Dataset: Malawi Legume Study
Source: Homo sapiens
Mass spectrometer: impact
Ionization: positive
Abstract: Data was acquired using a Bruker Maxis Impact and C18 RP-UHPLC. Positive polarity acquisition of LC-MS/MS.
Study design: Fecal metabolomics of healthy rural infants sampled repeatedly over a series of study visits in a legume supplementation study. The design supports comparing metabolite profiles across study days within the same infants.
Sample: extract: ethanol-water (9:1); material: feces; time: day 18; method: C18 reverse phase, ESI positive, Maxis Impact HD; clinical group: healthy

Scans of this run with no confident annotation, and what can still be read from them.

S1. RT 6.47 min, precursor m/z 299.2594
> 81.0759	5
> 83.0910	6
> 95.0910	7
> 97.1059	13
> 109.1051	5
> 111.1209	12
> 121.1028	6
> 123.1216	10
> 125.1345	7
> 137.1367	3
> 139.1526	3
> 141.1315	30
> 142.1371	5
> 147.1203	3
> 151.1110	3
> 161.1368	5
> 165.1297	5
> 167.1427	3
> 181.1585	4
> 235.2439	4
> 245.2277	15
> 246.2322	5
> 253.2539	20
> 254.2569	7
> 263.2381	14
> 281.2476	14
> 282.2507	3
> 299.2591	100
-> Composition C18H35O3+; not identified further. This scan alone may not settle the call.

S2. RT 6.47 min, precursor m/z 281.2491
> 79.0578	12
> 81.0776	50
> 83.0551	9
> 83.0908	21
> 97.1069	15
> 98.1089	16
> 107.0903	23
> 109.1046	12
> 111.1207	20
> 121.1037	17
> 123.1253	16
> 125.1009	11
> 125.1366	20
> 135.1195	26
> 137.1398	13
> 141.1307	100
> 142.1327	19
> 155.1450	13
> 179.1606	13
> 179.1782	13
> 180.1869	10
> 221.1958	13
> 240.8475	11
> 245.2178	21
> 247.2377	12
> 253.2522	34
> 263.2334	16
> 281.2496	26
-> Composition C18H33O2+; not identified further. This scan alone may not settle the call. Much of the strong signal is not assigned to this ion.

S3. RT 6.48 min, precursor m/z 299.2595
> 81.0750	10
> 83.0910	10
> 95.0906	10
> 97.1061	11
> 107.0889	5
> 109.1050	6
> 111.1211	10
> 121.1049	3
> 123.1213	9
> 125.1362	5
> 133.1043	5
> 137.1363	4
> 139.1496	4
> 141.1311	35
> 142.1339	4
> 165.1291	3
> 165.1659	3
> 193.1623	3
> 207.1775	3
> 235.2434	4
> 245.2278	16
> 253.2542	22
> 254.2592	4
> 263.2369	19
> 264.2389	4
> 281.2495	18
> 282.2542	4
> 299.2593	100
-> Composition C18H35O3+; not identified further. This scan alone may not settle the call.

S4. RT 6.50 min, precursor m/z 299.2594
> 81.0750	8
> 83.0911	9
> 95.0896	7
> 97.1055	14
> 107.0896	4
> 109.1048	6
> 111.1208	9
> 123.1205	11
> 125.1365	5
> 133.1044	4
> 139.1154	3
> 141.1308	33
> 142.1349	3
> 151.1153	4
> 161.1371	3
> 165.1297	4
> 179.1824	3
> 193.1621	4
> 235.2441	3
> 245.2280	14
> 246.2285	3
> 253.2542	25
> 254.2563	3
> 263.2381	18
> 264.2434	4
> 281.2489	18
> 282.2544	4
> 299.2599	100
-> Composition C18H35O3+; not identified further. This scan alone may not settle the call.

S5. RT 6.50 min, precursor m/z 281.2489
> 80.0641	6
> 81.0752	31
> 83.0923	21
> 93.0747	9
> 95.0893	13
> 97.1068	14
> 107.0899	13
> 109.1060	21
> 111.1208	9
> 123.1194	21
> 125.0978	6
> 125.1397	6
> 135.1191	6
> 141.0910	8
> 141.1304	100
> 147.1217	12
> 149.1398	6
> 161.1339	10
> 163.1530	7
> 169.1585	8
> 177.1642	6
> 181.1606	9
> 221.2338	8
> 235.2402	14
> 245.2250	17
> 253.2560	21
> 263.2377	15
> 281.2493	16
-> Composition C18H33O2+; not identified further. This scan alone may not settle the call. Much of the strong signal is not assigned to this ion.

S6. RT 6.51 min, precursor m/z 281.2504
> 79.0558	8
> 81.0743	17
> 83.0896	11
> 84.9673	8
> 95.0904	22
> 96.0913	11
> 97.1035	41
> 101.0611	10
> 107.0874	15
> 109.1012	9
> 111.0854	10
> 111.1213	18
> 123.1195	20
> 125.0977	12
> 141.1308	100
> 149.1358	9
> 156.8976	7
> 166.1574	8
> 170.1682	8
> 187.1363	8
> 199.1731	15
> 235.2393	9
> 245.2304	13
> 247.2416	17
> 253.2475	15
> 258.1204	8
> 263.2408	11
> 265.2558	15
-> Possibly a dimer of the ion at 141.1308. Losses from the precursor: H2O to 263.2408, 2 H2O to 245.2304. No confident formula. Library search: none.

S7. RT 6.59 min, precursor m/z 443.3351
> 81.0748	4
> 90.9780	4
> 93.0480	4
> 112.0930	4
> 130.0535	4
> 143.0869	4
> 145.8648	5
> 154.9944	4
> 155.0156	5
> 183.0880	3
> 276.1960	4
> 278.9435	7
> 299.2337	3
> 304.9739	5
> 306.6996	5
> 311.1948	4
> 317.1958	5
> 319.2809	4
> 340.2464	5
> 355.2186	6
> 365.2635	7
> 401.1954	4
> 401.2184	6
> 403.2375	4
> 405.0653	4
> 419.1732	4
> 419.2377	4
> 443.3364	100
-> Tentative composition C23H48NaO6+. Another ion of the same compound would help confirm this.

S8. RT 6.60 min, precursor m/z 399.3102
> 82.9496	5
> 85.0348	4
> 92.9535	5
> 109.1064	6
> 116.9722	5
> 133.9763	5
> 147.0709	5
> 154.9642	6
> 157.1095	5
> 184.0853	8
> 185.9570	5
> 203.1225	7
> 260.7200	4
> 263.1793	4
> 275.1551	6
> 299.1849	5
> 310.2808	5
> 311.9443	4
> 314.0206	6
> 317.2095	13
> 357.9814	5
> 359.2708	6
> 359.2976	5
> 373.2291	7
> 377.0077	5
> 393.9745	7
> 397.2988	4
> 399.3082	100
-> Tentative composition C21H44NaO5+. Another ion of the same compound would help confirm this.

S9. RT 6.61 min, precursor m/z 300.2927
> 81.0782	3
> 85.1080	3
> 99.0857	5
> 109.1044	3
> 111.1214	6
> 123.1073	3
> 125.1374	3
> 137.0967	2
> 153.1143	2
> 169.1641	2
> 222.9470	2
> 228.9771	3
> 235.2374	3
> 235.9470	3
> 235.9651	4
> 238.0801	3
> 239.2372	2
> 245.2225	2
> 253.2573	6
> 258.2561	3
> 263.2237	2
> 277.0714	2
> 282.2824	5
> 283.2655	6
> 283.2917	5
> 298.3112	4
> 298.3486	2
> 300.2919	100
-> Tentative composition C18H38NO2+. This scan alone may not settle the call.

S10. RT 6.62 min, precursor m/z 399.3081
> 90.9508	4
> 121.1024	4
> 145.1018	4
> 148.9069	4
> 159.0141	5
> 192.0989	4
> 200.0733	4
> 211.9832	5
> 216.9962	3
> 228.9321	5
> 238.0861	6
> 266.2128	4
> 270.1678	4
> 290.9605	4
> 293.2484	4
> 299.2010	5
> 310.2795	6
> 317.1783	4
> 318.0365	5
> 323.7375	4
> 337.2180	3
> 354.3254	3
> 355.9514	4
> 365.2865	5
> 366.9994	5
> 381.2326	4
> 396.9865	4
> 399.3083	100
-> Tentative composition C21H44NaO5+. Another ion of the same compound would help confirm this.

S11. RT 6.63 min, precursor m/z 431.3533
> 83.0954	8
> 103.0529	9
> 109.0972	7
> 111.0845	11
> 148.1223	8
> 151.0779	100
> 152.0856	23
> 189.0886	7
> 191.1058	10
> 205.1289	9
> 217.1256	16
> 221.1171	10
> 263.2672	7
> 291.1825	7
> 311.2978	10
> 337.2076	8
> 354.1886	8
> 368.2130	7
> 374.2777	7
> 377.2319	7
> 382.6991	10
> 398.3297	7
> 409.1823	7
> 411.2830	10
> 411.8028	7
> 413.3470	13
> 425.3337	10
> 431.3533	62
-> Tentative composition C28H47O3+. Much of the strong signal is not assigned to this ion.

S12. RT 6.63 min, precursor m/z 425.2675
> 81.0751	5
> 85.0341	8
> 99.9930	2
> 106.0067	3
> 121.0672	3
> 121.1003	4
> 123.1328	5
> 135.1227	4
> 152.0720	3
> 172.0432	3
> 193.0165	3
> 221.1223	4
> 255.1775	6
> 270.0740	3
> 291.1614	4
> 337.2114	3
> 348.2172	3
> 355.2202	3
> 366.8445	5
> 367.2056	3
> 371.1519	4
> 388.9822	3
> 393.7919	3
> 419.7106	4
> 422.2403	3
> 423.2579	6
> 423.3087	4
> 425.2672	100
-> Tentative composition C27H37O4+. This scan alone may not settle the call.

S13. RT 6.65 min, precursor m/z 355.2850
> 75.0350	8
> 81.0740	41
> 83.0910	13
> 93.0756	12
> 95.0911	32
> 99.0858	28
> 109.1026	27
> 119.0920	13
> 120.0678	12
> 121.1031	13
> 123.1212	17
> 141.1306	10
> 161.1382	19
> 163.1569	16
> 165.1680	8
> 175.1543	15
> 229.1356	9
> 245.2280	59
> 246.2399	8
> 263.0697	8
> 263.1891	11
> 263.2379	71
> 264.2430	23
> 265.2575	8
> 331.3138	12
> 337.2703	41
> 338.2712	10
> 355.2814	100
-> Likely the lipid MG 18:2 (C21H38O4, [M+H]+).

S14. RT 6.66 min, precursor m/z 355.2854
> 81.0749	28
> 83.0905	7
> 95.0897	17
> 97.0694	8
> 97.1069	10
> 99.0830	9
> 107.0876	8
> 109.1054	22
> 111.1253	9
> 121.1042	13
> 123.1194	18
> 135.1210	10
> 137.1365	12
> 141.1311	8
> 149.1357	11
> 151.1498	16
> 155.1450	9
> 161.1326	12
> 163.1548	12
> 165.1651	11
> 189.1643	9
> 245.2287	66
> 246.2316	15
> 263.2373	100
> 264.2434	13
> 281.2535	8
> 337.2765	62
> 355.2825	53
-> Composition C21H39O4+; not identified further. This scan alone may not settle the call.

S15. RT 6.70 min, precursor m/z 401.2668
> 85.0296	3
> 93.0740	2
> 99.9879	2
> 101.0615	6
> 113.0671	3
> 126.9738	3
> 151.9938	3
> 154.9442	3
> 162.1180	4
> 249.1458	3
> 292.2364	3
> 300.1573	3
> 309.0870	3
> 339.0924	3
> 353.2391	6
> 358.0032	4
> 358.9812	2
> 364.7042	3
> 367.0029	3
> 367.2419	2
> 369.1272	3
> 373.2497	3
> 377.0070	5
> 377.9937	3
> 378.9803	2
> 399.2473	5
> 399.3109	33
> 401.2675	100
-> Tentative composition C23H38NaO4+. Another ion of the same compound would help confirm this.

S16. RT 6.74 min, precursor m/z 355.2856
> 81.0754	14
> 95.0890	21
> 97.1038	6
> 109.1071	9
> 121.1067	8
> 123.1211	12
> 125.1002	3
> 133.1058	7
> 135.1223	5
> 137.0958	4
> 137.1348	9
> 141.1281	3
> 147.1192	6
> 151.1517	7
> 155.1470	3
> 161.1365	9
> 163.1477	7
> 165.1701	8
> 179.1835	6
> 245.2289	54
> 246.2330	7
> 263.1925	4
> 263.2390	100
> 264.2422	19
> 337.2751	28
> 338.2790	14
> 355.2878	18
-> Likely the lipid MG 18:2 (C21H38O4, [M+H]+). Confidence 0.88.
Peak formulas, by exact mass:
  163.1477: C12H19+
  263.2390: C18H31O+ loss of C3H8O3
  337.2751: C21H37O3+ loss of H2O
  355.2878: C21H39O4+ precursor

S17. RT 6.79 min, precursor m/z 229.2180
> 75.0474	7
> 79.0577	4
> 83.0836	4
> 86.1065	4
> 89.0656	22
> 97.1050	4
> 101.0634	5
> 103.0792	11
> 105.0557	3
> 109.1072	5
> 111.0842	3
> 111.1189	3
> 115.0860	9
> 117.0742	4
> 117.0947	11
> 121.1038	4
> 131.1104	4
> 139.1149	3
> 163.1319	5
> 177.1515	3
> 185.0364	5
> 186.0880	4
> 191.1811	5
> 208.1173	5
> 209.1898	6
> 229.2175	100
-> Composition C14H29O2+; not identified further. This scan alone may not settle the call.

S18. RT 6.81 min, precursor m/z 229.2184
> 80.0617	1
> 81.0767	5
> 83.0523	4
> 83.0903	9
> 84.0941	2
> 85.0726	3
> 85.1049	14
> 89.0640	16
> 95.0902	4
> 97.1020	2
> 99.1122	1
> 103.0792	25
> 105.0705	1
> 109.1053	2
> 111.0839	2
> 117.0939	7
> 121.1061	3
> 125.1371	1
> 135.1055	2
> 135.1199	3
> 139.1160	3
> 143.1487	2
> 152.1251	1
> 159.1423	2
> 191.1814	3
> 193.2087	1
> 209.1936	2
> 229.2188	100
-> No confident formula. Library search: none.

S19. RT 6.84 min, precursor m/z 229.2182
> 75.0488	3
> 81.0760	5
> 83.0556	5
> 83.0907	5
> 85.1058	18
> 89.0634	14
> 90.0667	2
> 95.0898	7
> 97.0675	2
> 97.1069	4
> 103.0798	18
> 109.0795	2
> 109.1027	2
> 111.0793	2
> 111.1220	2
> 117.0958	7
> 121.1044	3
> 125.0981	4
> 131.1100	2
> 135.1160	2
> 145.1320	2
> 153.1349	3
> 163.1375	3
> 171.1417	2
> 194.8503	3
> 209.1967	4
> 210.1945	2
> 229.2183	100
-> Likely formula C14H28O2 ([M+H]+, ion C14H29O2+).
